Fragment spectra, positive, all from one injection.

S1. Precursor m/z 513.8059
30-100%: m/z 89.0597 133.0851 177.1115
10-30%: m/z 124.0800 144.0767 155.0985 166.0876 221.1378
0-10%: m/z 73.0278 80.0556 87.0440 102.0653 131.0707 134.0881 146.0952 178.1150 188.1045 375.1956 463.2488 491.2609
Fragments with one fitting formula: 144.0767 C5H10N3O2+, 133.0851 C6H13O3+, 89.0597 C4H9O2+, 87.0440 C4H7O2+, 73.0278 C3H5O2+. Often a marker: 133.0851 (polyethylene glycol unit), 89.0597 (polyethylene glycol unit); isomers are possible. No formula scored well. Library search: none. Eluted at 237 s.

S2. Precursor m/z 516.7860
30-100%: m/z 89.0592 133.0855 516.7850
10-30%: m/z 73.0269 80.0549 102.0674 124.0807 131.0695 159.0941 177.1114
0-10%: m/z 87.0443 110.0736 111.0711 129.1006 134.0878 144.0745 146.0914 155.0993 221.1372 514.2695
Fragments with one fitting formula: 133.0855 C6H13O3+, 131.0695 C6H11O3+, 89.0592 C4H9O2+, 87.0443 C4H7O2+. Often a marker: 133.0855 (polyethylene glycol unit), 89.0592 (polyethylene glycol unit); isomers are possible. No formula scored well. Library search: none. Eluted at 238 s.

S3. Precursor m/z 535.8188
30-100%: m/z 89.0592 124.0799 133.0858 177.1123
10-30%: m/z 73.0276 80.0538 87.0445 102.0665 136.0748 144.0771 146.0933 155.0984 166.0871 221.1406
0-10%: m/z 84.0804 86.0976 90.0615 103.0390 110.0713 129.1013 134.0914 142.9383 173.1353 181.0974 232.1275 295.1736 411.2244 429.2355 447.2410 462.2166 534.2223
Fragments with one fitting formula: 133.0858 C6H13O3+, 110.0713 C5H8N3+, 103.0390 C4H7O3+, 89.0592 C4H9O2+, 84.0804 C5H10N+. Often a marker: 133.0858 (polyethylene glycol unit), 89.0592 (polyethylene glycol unit); isomers are possible. No formula scored well. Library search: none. Eluted at 240 s.

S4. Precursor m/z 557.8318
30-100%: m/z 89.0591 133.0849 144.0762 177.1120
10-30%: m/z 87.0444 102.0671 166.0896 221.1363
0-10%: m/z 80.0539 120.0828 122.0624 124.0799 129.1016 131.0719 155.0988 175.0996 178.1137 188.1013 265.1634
Fragments with one fitting formula: 144.0762 C5H10N3O2+, 89.0591 C4H9O2+. Often a marker: 89.0591 (polyethylene glycol unit); isomers are possible. No formula scored well. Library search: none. Eluted at 242 s.

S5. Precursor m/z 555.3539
30-100%: m/z 89.0601 [C4H9O2+] 133.0860 [C6H13O3+] 177.1118 [C8H17O4+]
10-30%: m/z 87.0427 102.0679 124.0811 144.0772 146.0922 155.0985 166.0895 178.1169 221.1377 [C10H21O5+]
0-10%: m/z 86.0954 110.0739 120.0798 129.1053 131.0669 136.0752 183.1158 [C14H15+] 188.1009
Best ion formula, uncertain: C30H51O9+. This spectrum alone may not be enough to confirm it. (p = 0.52). Eluted at 242 s.

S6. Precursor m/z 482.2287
30-100%: m/z 358.1518 [C19H22N2O5+•] 359.1590 [C19H23N2O5+]
10-30%: m/z 271.1427 [C16H19N2O2+] 299.1385 [C17H19N2O3+] 330.1570 [C18H22N2O4+•] 360.1673 [C19H24N2O5+•]
0-10%: m/z 166.0871 285.1230 [C16H17N2O3+] 300.1407 329.1496 [C18H21N2O4+] 331.1699 341.1455 357.1433 [C19H21N2O5+] 464.2236 479.3070 482.2287 [precursor]
Likely formula C26H31N3O6 ([M+H]+, ion C26H32N3O6+). Likely class: Tetrapyrroles and derivatives. (p = 0.78). Eluted at 267 s.

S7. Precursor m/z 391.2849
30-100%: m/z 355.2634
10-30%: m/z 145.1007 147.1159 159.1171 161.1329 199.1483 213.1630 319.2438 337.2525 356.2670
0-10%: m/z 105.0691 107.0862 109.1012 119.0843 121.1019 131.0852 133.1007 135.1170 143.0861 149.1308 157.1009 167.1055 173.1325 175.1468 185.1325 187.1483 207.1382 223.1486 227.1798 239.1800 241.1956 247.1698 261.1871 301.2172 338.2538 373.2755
Ion formula C24H39O4+; adduct and structure open. Eluted at 272 s.

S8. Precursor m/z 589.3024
30-100%: m/z 464.2190 [C28H32O6+•] 465.2245 466.2299 589.3036 [precursor]
10-30%: m/z 346.1928 [C24H26O2+•] 348.2074 [C24H28O2+•] 392.1984 406.2130 421.2364 467.2351
0-10%: m/z 299.1374 [C17H19N2O3+] 333.1878 349.2101 405.2067 407.2163 422.2397 447.2162 [C28H31O5+]
Likely formula C33H40N4O6 ([M+H]+, ion C33H41N4O6+). Likely class: Tetrapyrroles and derivatives. (p = 0.87). Eluted at 275 s.
Structure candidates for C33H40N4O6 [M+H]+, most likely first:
- CC=C1C(=CC2=NC(=Cc3[nH]c(CC4NC(=O)C(CC)=C4C)c(C)c3CCC(=O)O)C(CCC(=O)O)=C2C)NC(=O)C1C (in silico) (13%)
- not listed (87%)

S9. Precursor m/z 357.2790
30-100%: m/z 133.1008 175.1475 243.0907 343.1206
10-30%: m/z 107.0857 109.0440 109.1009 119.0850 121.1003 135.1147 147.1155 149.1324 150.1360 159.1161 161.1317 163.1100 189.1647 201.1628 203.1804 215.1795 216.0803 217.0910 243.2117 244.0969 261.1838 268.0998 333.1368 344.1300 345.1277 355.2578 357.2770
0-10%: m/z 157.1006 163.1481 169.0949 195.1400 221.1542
Ion formula C24H37O2+; adduct and structure open. Some main peaks are unassigned, so the spectrum may be mixed. Eluted at 281 s.

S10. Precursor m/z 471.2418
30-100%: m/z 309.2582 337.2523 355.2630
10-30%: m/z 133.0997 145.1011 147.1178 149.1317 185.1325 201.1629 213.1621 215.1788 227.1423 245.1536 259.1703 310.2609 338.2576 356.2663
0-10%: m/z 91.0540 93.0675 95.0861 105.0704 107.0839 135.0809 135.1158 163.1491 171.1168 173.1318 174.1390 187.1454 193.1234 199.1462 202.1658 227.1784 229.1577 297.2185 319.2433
Likely formula C24H38O7S ([M+H]+, ion C24H39O7S+). Eluted at 293 s.

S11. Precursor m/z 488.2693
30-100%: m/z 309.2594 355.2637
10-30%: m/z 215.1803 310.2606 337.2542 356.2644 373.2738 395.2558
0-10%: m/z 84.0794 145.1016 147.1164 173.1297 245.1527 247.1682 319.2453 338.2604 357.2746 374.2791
Likely formula C24H38O7S ([M+NH4]+, ion C24H42NO7S+). Eluted at 294 s.

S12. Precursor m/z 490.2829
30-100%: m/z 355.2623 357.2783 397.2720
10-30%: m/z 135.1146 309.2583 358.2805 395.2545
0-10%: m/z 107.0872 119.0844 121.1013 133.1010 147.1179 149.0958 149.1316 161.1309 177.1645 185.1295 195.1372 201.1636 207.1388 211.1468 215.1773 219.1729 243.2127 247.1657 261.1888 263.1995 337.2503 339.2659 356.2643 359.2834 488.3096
Ion formula C24H44NO7S+; adduct and structure open. This ion alone may not settle the call. Some main peaks are unassigned, so the spectrum may be mixed. Eluted at 296 s.

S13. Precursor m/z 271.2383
30-100%: m/z 271.2388 [precursor]
10-30%: m/z 90.0549 [C3H8NO2+] 182.1891 [C12H24N+ (loss of C3H7NO2)]
0-10%: m/z 81.0703 [C6H9+] 83.0865 95.0865 96.0815 [C6H10N+] 109.1012 [C8H13+] 140.1450 180.1779 195.1362 200.2019 253.2249 254.2252
Best ion formula, uncertain: C15H31N2O2+. A better scan would help confirm this. (p = 0.72). Eluted at 297 s.

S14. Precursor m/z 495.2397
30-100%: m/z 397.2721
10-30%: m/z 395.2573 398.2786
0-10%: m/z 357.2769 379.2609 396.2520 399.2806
Ion formula C24H40NaO7S+; adduct and structure open. Eluted at 298 s.

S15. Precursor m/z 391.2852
30-100%: m/z 147.1167 [C11H15+] 161.1326 [C12H17+] 199.1476 [C15H19+] 201.1639 [C15H21+] 213.1632 [C16H21+] 215.1794 [C16H23+] 309.2581 327.2671 [C23H35O+ (loss of CH2O2 + H2O)] 337.2543 355.2650 373.2727 [C24H37O3+ (loss of H2O)]
10-30%: m/z 105.0714 107.0870 109.1003 [C8H13+] 119.0856 [C9H11+] 121.1009 [C9H13+] 133.1006 [C10H13+] 135.1166 [C10H15+] 145.1008 [C11H13+] 149.1334 159.1156 [C12H15+] 175.1478 [C13H19+] 185.1336 187.1483 [C14H19+] 203.1454 227.1454 227.1809 245.1529 [C16H21O2+] 247.1694 [C16H23O2+] 255.1765 259.1677 [C17H23O2+] 310.2608 319.2433 328.2729 338.2576 356.2630
Ion formula C24H39O4+; adduct and structure open. Likely class: Steroids and steroid derivatives. (p = 1.00). Eluted at 326 s.

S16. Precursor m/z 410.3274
30-100%: m/z 201.1628 [C15H21+] 357.2787 [C24H37O2+ (loss of 2 H2O + NH3)]
10-30%: m/z 95.0860 [C7H11+] 109.1001 [C8H13+] 119.0852 [C9H11+] 121.0999 [C9H13+] 135.1154 147.1173 [C11H15+] 149.1316 [C11H17+] 159.1143 161.1324 [C12H17+] 163.1474 [C12H19+] 175.1490 213.1608 215.1797 [C16H23+] 243.2115 261.1849 319.2426 337.2510 355.2647 358.2802
0-10%: m/z 81.0718 105.0685 133.1001 [C10H13+] 167.1053 [C10H15O2+] 173.1324 [C13H17+] 177.1620 181.1216 [C11H17O2+] 216.1817 241.1923 243.1739 247.1680 301.2137 321.2570 [C24H33+ (loss of H11NO4)] 339.2681 [C24H35O+ (loss of H9NO3)] 359.2871
Likely formula C24H40O4 ([M+NH4]+, ion C24H44NO4+). Likely class: Steroids and steroid derivatives. A better scan would help confirm this. (p = 0.76). Eluted at 333 s.
Structure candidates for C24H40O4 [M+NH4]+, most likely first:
- Hyodeoxycholic acid, CC(CCC(=O)O)C1CCC2C3CC(O)C4CC(O)CCC4(C)C3CCC12C (14%)
- 3beta,4beta-Dihydroxy-5beta-cholan-24-oic acid, CC(CCC(=O)O)C1CCC2C3CCC4C(O)C(O)CCC4(C)C3CCC12C (6%)
- Deoxycholic acid, CC(CCC(=O)O)C1CCC2C3CCC4CC(O)CCC4(C)C3CC(O)C12C (4%)
- not listed (76%)

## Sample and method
Organism or sample type: Homo sapiens
MS platform: maXis
Preparation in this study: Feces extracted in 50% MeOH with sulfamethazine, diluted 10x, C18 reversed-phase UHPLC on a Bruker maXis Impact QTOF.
Sample metadata: material: feces; treatment: with buffer; method: C18 RP-UHPLC, Bruker maXis Impact; extract: 50% methanol; clinical group: HIV infection with opioid and methamphetamine addiction
Data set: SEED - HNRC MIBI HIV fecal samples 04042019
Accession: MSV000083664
